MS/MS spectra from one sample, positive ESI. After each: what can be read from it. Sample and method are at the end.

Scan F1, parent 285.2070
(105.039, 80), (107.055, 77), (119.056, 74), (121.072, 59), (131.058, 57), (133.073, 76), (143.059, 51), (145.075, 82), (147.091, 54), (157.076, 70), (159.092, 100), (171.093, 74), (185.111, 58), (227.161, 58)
Small ions: 157.076 C10H9N2+. Formula: undetermined. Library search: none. Elutes at 5.6 min.

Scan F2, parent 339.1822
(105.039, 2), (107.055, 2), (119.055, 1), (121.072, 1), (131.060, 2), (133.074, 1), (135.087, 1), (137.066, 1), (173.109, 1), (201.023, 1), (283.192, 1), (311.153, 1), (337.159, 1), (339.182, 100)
Ion formula C18H27O6+; adduct and structure open. Possibly formed in the source. Elutes at 5.7 min.

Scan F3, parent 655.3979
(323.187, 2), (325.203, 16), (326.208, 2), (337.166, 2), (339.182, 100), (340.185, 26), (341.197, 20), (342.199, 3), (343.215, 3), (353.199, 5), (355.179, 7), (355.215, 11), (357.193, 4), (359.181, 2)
Ion formula C40H56NaO6+; adduct and structure open. Elutes at 5.7 min.

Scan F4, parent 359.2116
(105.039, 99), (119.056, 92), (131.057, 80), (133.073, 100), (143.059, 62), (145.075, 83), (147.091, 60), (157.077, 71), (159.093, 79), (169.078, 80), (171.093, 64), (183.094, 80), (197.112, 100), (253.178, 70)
Formula: undetermined. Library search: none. Elutes at 5.8 min.

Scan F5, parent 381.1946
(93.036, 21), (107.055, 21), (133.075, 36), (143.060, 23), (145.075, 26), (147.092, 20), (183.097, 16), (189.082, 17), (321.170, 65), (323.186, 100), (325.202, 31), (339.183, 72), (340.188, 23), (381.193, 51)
Neutral losses: C2H2O to 339.183. Small ions: 143.060 C9H7N2+. Formula: undetermined. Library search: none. Elutes at 5.8 min.

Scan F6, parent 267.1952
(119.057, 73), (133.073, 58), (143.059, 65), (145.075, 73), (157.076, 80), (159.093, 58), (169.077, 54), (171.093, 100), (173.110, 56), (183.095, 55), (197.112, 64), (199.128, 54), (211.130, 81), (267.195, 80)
Formula: undetermined. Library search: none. Elutes at 5.9 min.

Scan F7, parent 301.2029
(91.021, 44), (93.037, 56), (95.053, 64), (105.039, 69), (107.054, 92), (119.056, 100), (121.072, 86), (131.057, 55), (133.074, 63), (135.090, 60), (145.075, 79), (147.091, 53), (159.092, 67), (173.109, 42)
Small ions: 159.092 C10H11N2+. Often a marker: 159.092 (tryptophan immonium); isomers are possible. Formula: undetermined. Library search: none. Elutes at 5.9 min.

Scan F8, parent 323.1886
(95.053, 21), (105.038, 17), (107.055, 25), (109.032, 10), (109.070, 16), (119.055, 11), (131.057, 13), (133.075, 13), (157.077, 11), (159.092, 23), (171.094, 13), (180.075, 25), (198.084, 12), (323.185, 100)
Small ions: 159.092 C10H11N2+. Often a marker: 159.092 (tryptophan immonium); isomers are possible. Formula: undetermined. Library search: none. Elutes at 5.9 min.

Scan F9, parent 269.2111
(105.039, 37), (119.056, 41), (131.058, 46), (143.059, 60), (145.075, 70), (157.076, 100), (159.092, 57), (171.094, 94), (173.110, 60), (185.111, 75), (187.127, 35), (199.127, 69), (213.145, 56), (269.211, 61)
Formula: undetermined. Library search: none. Elutes at 6.0 min.

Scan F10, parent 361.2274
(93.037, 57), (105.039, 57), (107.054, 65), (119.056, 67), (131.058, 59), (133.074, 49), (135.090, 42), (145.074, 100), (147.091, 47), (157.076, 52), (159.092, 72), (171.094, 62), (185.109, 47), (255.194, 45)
Small ions: 159.092 C10H11N2+, 157.076 C10H9N2+, 147.091 C9H11N2+. Often a marker: 159.092 (tryptophan immonium); isomers are possible. Formula: undetermined. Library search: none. Elutes at 6.0 min.

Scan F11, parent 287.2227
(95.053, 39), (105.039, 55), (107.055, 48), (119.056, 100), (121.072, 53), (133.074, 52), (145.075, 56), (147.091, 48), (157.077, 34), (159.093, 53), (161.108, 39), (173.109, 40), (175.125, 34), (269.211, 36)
Neutral losses: H2O to 269.211. Small ions: 147.091 C9H11N2+. Formula: undetermined. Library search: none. Elutes at 6.1 min.

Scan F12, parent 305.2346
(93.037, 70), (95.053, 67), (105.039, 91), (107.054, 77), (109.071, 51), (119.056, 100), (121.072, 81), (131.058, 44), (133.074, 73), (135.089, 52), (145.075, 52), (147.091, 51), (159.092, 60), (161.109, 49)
Small ions: 159.092 C10H11N2+. Often a marker: 159.092 (tryptophan immonium); isomers are possible. Formula: undetermined. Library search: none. Elutes at 6.2 min.

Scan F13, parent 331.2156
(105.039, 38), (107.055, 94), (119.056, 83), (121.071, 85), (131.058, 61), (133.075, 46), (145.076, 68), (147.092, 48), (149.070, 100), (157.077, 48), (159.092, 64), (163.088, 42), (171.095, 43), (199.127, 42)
Small ions: 147.092 C9H11N2+, 145.076 C9H9N2+. Formula: undetermined. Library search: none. Elutes at 6.3 min.

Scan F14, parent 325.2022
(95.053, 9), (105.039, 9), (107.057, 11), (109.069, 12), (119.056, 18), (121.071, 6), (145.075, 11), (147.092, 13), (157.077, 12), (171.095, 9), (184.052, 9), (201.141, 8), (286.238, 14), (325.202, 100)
Small ions: 147.092 C9H11N2+. Formula: undetermined. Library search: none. Elutes at 6.4 min.

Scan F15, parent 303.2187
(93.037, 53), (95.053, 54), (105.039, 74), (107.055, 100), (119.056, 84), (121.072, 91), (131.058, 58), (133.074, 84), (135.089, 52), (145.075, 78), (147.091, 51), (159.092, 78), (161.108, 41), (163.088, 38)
Small ions: 161.108 C10H13N2+, 159.092 C10H11N2+, 147.091 C9H11N2+. Often a marker: 159.092 (tryptophan immonium); isomers are possible. Formula: undetermined. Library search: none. Elutes at 6.4 min.

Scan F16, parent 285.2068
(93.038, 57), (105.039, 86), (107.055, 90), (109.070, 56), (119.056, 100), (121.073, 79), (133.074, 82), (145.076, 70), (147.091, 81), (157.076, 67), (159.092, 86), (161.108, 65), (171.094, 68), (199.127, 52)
Small ions: 159.092 C10H11N2+, 157.076 C10H9N2+, 145.076 C9H9N2+. Often a marker: 159.092 (tryptophan immonium); isomers are possible. Formula: undetermined. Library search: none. Elutes at 6.4 min.

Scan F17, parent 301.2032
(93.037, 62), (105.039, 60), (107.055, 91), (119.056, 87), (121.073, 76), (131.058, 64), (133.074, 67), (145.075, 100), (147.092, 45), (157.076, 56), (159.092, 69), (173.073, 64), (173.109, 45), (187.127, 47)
Small ions: 157.076 C10H9N2+, 147.092 C9H11N2+. Formula: undetermined. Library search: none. Elutes at 6.5 min.

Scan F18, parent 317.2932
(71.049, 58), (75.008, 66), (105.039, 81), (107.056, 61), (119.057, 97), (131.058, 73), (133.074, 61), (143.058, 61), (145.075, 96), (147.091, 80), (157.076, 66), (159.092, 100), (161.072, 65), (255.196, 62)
Small ions: 71.049 C4H7O+. Formula: undetermined. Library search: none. Elutes at 6.5 min.

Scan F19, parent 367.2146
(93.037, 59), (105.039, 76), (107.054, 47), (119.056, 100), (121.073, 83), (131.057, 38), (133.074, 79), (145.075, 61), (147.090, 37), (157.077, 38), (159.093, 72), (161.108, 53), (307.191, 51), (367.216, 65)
Formula: undetermined. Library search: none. Elutes at 6.6 min.

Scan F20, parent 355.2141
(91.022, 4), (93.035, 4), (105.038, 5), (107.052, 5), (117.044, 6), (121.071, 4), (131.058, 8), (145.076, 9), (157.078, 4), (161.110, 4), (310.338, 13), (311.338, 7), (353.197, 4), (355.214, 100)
Small ions: 145.076 C9H9N2+, 117.044 C7H5N2+. Formula: undetermined. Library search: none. Elutes at 6.6 min.

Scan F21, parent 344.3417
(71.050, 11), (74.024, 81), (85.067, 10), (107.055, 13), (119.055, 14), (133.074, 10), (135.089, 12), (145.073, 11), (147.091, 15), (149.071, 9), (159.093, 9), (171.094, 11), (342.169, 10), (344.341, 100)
Small ions: 74.024 C2H4NO2+. Formula: undetermined. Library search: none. Elutes at 6.8 min.

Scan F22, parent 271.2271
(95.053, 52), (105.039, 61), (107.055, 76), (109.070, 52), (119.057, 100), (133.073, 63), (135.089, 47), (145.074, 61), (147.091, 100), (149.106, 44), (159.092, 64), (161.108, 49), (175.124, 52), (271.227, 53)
Formula: undetermined. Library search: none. Elutes at 6.8 min.

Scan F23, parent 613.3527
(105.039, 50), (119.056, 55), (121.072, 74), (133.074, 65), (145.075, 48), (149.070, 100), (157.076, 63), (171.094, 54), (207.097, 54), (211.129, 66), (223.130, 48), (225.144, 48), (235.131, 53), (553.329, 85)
Neutral losses: C2H4O2 to 553.329. Small ions: 157.076 C10H9N2+. Formula: undetermined. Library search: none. Elutes at 6.9 min.

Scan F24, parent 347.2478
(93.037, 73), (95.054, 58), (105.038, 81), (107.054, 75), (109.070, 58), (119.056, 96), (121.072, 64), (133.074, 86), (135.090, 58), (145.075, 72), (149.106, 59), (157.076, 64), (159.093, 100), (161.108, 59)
Small ions: 157.076 C10H9N2+. Formula: undetermined. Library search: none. Elutes at 6.9 min.

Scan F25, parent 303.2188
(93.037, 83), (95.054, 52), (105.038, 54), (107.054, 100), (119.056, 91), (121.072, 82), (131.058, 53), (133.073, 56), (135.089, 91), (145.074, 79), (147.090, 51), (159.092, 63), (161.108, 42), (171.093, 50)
Formula: undetermined. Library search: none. Elutes at 7.2 min.

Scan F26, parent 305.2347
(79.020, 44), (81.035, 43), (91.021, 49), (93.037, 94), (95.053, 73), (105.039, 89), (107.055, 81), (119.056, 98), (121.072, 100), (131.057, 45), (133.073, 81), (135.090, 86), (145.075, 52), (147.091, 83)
Formula: undetermined. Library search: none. Elutes at 7.2 min.

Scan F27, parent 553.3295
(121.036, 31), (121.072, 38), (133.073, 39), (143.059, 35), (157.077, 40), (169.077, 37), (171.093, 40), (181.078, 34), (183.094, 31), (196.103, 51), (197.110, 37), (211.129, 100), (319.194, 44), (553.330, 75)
Formula: undetermined. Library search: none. Elutes at 7.2 min.

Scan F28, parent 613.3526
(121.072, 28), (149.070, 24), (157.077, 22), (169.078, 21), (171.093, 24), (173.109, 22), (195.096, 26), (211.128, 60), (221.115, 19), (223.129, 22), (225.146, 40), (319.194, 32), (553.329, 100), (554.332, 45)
Formula: undetermined. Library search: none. Elutes at 7.3 min.

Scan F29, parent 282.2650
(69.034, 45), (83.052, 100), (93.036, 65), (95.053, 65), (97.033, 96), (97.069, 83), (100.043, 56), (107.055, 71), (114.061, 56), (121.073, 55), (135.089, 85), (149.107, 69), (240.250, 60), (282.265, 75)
Small ions: 69.034 C4H5O+. Formula: undetermined. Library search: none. Elutes at 7.3 min.

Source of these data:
Organism or sample type: Sarcophyton glaucum
Mass spectrometer: maXis
Sample: material: soft coral, dried; extract: dichloromethane-methanol (1:1); method: C18 reverse phase, ESI positive, maXis; setting: marine, 5-30 m depth
Dataset: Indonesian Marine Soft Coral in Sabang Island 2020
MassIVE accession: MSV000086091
